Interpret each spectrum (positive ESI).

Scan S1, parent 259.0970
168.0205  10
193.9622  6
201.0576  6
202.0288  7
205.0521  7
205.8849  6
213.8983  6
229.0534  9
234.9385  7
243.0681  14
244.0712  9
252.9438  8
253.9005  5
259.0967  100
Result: The ion is C15H15O4+. A better scan would help confirm this. tR 11.1 min.

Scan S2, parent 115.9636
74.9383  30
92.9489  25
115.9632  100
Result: Likely inorganic or metal-containing ion. A better scan would help confirm this. (p = 0.78). tR 10.9 min.

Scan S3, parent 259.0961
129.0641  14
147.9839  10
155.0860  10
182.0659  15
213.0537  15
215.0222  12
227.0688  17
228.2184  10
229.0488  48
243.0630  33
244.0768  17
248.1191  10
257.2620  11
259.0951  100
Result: The ion is C15H15O4+. tR 11.2 min.

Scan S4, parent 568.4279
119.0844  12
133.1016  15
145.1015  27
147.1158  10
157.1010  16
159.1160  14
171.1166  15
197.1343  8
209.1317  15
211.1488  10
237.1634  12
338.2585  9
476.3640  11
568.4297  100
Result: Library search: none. No confident formula. Small ions: 171.1166 C13H15+, 157.1010 C12H13+, 145.1015 C11H13+, 133.1016 C10H13+. tR 11.4 min.

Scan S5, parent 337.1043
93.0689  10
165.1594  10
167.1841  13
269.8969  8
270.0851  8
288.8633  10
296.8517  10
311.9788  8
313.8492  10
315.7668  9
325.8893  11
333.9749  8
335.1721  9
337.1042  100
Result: Ion formula probably C18H18NaO5+. A better scan would help confirm this. tR 10.7 min.

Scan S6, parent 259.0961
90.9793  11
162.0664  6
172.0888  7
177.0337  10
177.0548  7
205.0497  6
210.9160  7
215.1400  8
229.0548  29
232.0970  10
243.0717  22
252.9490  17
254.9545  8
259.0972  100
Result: The ion is C15H15O4+. A better scan would help confirm this. tR 11.1 min.

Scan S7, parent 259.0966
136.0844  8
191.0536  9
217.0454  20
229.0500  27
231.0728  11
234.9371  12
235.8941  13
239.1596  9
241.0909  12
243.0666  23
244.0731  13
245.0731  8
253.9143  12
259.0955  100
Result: The ion is C15H15O4+. tR 10.8 min.

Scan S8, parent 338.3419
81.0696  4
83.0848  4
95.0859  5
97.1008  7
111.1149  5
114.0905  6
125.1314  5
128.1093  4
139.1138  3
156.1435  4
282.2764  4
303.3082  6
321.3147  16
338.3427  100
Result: A weak lead: FA 22:1 amide, C22H43NO, [M+H]+. (p = 0.59). tR 11.4 min.
Peak formulas, by exact mass: m/z 81.0696 C6H9+ | m/z 83.0848 C6H11+ | m/z 95.0859 C7H11+ | m/z 97.1008 C7H13+ | m/z 114.0905 C6H12NO+ | m/z 125.1314 C9H17+ | m/z 282.2764 C18H36NO+ (C4H8 lost) | m/z 321.3147 C22H41O+ (NH3 lost) | m/z 338.3427 C22H44NO+ (precursor)

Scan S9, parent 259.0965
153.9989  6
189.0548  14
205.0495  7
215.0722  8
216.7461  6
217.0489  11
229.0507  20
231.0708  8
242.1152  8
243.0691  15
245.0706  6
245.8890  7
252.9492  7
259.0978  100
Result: The ion is C15H15O4+. tR 10.9 min.

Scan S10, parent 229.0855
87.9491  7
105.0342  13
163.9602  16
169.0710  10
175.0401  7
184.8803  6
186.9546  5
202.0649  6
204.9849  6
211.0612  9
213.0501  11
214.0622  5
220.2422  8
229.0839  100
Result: The ion is C14H13O3+. A better scan would help confirm this. tR 11.1 min.

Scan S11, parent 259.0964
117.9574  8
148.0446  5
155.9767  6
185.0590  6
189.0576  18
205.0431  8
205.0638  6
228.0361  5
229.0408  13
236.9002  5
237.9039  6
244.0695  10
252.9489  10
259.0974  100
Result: Ion formula probably C15H15O4+. tR 11.0 min.

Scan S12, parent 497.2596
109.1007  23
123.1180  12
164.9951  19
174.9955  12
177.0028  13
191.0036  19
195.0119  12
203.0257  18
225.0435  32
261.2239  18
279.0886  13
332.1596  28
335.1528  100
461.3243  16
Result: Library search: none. No confident formula. Small ions: 123.1180 C9H15+. tR 11.2 min.

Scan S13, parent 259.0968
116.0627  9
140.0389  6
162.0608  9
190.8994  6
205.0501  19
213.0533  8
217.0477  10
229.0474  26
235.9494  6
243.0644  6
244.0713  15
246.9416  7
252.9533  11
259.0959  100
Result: The ion is C15H15O4+. tR 10.8 min.

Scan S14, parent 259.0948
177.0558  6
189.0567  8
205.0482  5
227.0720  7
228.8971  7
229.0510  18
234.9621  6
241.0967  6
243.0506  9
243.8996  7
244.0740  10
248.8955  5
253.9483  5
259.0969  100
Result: The ion is C15H15O4+. A better scan would help confirm this. tR 11.1 min.

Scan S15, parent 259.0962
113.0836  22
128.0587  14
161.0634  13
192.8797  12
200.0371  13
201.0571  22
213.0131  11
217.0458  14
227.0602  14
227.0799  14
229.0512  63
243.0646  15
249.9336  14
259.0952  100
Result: Ion formula probably C15H15O4+. Some main peaks are unassigned, so the spectrum may be mixed. tR 10.9 min.

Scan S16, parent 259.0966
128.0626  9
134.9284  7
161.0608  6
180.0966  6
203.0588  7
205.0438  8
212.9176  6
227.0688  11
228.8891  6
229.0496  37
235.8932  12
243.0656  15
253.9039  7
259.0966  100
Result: Tentatively Xanthoxyletin, COc1c2c(cc3oc(=O)ccc13)OC(C)(C)C=C2 or a related isomer (C15H14O4, [M+H]+). tR 10.9 min.

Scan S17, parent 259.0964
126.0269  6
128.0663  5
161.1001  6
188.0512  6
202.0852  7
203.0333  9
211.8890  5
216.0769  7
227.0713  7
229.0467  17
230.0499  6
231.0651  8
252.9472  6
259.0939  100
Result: The ion is C15H15O4+. tR 11.0 min.

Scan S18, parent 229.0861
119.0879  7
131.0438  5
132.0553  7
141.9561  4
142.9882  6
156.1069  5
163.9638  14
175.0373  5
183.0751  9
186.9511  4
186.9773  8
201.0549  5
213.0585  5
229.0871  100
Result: Ion formula probably C14H13O3+. tR 11.0 min.

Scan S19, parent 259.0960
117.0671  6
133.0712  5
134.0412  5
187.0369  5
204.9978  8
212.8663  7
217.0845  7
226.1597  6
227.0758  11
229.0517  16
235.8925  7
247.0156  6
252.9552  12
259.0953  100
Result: Ion formula probably C15H15O4+. tR 10.8 min.

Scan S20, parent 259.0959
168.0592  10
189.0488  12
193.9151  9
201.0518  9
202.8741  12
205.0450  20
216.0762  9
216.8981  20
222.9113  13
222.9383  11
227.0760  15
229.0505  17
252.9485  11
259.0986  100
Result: Ion formula probably C15H15O4+. tR 10.9 min.

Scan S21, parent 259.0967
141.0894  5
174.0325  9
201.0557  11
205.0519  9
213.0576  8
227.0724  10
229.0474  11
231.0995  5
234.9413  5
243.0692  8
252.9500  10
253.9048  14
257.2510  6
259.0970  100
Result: Ion formula probably C15H15O4+. tR 10.8 min.

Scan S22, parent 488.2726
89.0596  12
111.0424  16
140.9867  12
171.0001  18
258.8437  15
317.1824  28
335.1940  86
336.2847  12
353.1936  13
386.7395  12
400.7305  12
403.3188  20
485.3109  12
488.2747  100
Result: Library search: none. Ranked ion formulas (unconfirmed): C22H44NNaO7P+, score 0.15. Small ions: 89.0596 C4H9O2+. tR 11.3 min.

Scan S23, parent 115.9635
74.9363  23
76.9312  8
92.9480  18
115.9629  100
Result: Likely inorganic or metal-containing ion. A better scan would help confirm this. (p = 0.77). tR 10.9 min.

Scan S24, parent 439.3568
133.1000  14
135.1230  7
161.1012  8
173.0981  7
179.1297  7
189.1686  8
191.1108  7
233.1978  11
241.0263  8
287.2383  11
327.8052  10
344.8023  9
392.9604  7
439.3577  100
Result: Ion formula probably C30H47O2+. tR 11.2 min.

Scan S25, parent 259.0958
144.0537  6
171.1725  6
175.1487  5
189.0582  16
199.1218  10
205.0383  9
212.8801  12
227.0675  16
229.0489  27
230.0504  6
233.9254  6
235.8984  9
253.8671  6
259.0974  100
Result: Ion formula probably C15H15O4+. tR 11.1 min.

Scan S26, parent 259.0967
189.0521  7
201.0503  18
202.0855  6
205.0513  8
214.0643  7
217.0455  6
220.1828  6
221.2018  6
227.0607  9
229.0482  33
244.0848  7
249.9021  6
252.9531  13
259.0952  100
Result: C15H15O4+; most likely C15H14O4 as [M+H]+. No structure assigned. tR 11.0 min.

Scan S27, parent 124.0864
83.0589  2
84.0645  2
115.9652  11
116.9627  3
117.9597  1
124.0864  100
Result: The ion is C6H10N3+. A better scan would help confirm this. tR 10.9 min.

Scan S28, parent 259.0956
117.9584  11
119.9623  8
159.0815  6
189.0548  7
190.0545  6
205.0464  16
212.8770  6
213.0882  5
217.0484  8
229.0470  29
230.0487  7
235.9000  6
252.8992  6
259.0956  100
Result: Ion formula probably C15H15O4+. tR 10.8 min.

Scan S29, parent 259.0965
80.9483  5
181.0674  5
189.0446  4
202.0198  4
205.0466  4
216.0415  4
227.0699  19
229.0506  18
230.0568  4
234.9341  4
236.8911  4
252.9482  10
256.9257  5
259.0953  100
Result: The ion is C15H15O4+. tR 10.7 min.

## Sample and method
Organism: Citrus sinensis
Instrument: maXis 4G
Preparation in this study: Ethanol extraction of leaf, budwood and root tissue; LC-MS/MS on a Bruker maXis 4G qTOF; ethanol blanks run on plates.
Strain: Hamlin scion
Setting: orchard grove
Health: Survivor
Extract: ethanol
Genotype: rootstock Swingle
Disease rating: 1
Material: Leaf
Project: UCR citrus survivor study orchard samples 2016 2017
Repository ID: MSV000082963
